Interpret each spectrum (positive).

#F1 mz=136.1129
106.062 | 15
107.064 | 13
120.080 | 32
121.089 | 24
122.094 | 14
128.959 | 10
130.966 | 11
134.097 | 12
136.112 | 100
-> The ion is C9H14N+. This scan alone may not settle the call. Elutes at 9.0 min.

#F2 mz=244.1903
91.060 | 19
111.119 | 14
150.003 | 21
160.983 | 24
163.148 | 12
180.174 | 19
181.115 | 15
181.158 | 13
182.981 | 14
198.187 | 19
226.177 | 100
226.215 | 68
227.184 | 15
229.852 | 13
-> The ion is C13H26NO3+. This scan alone may not settle the call. Some main peaks are unassigned, so the spectrum may be mixed. Elutes at 6.1 min.

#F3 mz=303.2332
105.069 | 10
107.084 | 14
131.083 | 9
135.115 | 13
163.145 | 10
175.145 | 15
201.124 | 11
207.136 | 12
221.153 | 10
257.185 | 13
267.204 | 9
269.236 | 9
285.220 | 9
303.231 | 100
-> The ion is C20H31O2+. Elutes at 11.1 min.

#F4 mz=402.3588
110.970 | 8
131.977 | 9
163.088 | 9
172.115 | 10
225.125 | 11
228.975 | 8
283.263 | 100 [C18H35O2+]
284.267 | 52
336.942 | 9
356.992 | 8
359.984 | 8
375.844 | 9
396.218 | 9
402.355 | 70 [C23H48NO4+ precursor]
-> Ion formula probably C23H48NO4+. (p = 0.58). Elutes at 9.5 min.

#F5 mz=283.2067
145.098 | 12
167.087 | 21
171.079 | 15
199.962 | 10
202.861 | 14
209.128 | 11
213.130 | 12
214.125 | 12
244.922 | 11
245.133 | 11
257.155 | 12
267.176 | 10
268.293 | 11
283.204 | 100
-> Ion formula probably C20H27O+. Elutes at 11.4 min.

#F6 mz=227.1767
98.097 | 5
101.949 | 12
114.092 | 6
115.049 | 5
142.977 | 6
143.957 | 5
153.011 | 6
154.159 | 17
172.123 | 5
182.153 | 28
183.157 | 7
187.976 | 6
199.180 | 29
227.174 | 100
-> The ion is C12H23N2O2+. This scan alone may not settle the call. Elutes at 4.6 min.

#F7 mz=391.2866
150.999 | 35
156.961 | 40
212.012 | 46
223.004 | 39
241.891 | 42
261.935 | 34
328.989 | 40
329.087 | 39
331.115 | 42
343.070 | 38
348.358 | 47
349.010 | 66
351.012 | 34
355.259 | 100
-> Ion formula probably C24H39O4+. Some main peaks are unassigned, so the spectrum may be mixed. Elutes at 7.1 min.

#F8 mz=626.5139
290.928 | 3
311.951 | 2
322.272 | 18 [C20H36NO2+]
323.273 | 20 [C24H35+]
324.276 | 16
325.212 | 6 [C22H29O2+]
326.212 | 2
327.229 | 100 [C22H31O2+]
328.232 | 23
329.245 | 4
540.001 | 2
623.032 | 9
624.030 | 5
-> Ion formula probably C40H68NO4+. Another ion of the same compound would help confirm this. (p = 0.57). Elutes at 10.7 min.

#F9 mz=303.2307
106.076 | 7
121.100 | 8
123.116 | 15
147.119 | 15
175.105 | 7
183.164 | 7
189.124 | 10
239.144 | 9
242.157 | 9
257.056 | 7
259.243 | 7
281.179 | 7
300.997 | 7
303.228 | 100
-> Ion formula probably C20H31O2+. This scan alone may not settle the call. Elutes at 11.8 min.

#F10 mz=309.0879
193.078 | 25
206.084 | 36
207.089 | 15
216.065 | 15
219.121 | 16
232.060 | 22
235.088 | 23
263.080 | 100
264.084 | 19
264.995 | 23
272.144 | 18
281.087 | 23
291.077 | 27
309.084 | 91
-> Ion C17H13N2O4+, likely [M+H]+ of C17H12N2O4; structure open. Elutes at 5.2 min.

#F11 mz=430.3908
102.953 | 5
111.117 | 6 [C8H15+]
112.038 | 5 [C5H6NO2+]
146.119 | 5
153.127 | 5 [C10H17O+]
190.921 | 5
196.974 | 5
207.172 | 4 [C14H23O+]
233.098 | 5
309.268 | 4
311.294 | 78 [C20H39O2+]
312.295 | 19
338.881 | 5
430.389 | 100 [C25H52NO4+ precursor]
-> Ion formula probably C25H52NO4+. (p = 0.65). Elutes at 10.5 min.

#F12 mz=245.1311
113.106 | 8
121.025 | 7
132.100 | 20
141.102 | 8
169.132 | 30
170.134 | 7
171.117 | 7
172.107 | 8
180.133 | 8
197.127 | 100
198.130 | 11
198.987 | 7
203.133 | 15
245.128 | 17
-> Losses from the precursor: CH4S to 197.127. Small ions: 113.106 C6H13N2+. Candidate ion formulas, none certain: C14H17N2O2+, score 0.13. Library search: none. Elutes at 4.1 min.

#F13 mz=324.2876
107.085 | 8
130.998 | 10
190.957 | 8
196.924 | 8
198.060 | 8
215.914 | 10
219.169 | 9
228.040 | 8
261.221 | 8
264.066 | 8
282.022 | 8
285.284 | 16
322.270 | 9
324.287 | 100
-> Ion formula probably C18H39NNaO2+. Another ion of the same compound would help confirm this. Elutes at 8.1 min.

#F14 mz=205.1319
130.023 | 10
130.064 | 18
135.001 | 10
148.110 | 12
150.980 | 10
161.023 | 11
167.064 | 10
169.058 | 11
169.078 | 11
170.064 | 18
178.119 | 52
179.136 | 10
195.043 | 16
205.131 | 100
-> The ion is C10H18N2NaO+. This scan alone may not settle the call. Elutes at 4.3 min.

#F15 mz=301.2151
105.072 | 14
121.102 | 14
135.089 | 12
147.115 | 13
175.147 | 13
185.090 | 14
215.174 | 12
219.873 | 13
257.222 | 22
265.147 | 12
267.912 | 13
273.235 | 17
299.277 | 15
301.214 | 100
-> The ion is C18H30NaO2+. Another ion of the same compound would help confirm this. Elutes at 11.2 min.

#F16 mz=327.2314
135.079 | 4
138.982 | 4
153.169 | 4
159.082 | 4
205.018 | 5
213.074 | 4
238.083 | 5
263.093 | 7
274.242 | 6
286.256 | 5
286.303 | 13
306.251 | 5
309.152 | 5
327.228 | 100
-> Ion formula probably C20H32NaO2+. Another ion of the same compound would help confirm this. Elutes at 11.8 min.

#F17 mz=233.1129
98.979 | 15
109.006 | 14
131.005 | 10
131.085 | 13 [C10H11+]
146.981 | 8
150.123 | 11
151.032 | 100 [C7H7N2S+ (*Nc1nc2ccccc2s1)]
152.030 | 8
156.956 | 9
173.056 | 12
193.998 | 19
209.997 | 11
214.908 | 9
233.111 | 71 [C13H17N2S+ precursor]
-> Likely N-Cyclohexyl-1,3-benzothiazol-2-amine, c1ccc2sc(NC3CCCCC3)nc2c1 (C13H16N2S, [M+H]+). This scan alone may not settle the call. (p = 0.72). Elutes at 5.5 min.
Structure candidates for C13H16N2S [M+H]+, most likely first: N-Cyclohexyl-1,3-benzothiazol-2-amine, c1ccc2sc(NC3CCCCC3)nc2c1 (72%); none of these (28%)

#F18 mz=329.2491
91.053 | 11 [C7H7+]
105.070 | 11 [C8H9+]
119.086 | 10 [C9H11+]
133.101 | 14 [C10H13+]
135.118 | 10 [C10H15+]
143.083 | 14 [C11H11+]
145.104 | 21
149.134 | 13 [C11H17+]
159.115 | 10 [C12H15+]
199.148 | 12 [C15H19+]
205.123 | 11 [C13H17O2+]
293.221 | 13
311.236 | 16 [C22H31O+ (H2O lost)]
329.246 | 100 [C22H33O2+ precursor]
-> Ion formula probably C22H33O2+. (p = 0.85). Elutes at 11.6 min.

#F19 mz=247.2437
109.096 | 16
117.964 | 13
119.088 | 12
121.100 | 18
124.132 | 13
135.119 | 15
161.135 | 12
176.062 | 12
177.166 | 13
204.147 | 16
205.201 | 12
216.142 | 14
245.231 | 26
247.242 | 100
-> Ion formula probably C18H31+. Some main peaks are unassigned, so the spectrum may be mixed. Elutes at 11.9 min.

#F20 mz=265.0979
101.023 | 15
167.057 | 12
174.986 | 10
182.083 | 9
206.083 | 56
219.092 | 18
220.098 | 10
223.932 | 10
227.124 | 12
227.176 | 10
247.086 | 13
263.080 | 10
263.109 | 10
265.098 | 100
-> Ion formula probably C16H13N2O2+. Elutes at 4.2 min.

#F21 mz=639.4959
323.193 | 7
325.211 | 100 [C17H29N2O4+]
326.213 | 28
327.221 | 10
328.322 | 27 [C20H42NO2+]
329.322 | 7 [C24H41+]
337.270 | 22
338.278 | 11
381.234 | 6 [C20H33N2O5+]
439.126 | 6
447.688 | 6
490.333 | 7
636.468 | 10
637.503 | 7
-> Ion formula probably C36H67N2O7+. This scan alone may not settle the call. (p = 0.77). Elutes at 11.9 min.

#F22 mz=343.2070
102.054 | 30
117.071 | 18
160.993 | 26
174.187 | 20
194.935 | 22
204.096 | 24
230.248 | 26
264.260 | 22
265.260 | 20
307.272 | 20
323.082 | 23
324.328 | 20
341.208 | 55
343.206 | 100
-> Small ions: 174.187 C10H24NO+, 102.054 C4H8NO2+. No formula scored well. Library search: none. Elutes at 10.0 min.

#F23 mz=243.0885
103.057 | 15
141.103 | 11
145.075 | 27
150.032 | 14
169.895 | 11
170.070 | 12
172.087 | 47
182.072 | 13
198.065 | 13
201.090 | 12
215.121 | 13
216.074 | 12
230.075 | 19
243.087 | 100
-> Tentatively lumichrome, Cc1cc2nc3[nH]c(=O)[nH]c(=O)c3nc2cc1C (C12H10N4O2, [M+H]+). Elutes at 4.3 min.

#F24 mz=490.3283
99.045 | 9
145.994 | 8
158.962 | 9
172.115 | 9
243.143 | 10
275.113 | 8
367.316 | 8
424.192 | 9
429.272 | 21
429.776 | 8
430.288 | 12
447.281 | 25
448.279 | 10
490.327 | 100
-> The ion is C23H50NNaO6P+. This scan alone may not settle the call. Elutes at 10.3 min.

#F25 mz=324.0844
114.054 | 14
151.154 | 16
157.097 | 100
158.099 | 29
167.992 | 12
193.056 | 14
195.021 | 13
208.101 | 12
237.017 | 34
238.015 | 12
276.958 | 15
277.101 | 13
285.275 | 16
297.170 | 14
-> Candidate ion formulas, none certain: C14H18N3O2S2+, score 0.18. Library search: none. Elutes at 5.6 min.

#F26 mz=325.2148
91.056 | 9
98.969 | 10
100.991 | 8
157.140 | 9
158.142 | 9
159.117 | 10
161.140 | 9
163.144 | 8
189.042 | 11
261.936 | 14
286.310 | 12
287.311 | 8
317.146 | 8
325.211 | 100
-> The ion is C20H30NaO2+. Another ion of the same compound would help confirm this. Elutes at 11.1 min.

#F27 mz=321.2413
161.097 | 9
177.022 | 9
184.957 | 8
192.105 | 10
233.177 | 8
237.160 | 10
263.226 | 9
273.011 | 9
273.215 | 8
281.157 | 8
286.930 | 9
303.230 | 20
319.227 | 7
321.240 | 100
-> Ion formula probably C20H33O3+. This scan alone may not settle the call. Elutes at 9.8 min.

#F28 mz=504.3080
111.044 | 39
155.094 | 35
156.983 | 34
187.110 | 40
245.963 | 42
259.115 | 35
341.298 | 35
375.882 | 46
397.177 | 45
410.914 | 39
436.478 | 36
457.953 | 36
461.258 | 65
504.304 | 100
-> Ion formula probably C23H48NNaO7P+. This scan alone may not settle the call. Elutes at 10.1 min.

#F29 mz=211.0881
115.054 | 7 [C9H7+ (C4H4N2O lost)]
116.057 | 8
117.067 | 6
141.055 | 6
164.045 | 7
166.068 | 8
167.058 | 27
168.065 | 13
169.075 | 93 [C11H9N2+ (C2H2O lost)]
170.082 | 19
177.122 | 6
192.068 | 9
193.077 | 60 [C13H9N2+ (H2O lost)]
211.086 | 100 [C13H11N2O+ precursor]
-> Likely 1-acetyl beta carboline, CC(=O)c1nccc2c1[nH]c1ccccc12 (C13H10N2O, [M+H]+). (p = 0.89). Elutes at 6.2 min.
Structure candidates for C13H10N2O [M+H]+, most likely first: 1-acetyl beta carboline, CC(=O)c1nccc2c1[nH]c1ccccc12 (89%); none of these (11%)

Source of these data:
Sample origin: Streptococcus pneumoniae
MS platform: maXis
Preparation in this study: Biofilm ethyl acetate extraction, then acetonitrile/methanol; UHPLC Kinetex C18 with maXis qTOF, positive ESI, m/z 100-2000, data-dependent MS/MS.
Material: biofilm extract
Title: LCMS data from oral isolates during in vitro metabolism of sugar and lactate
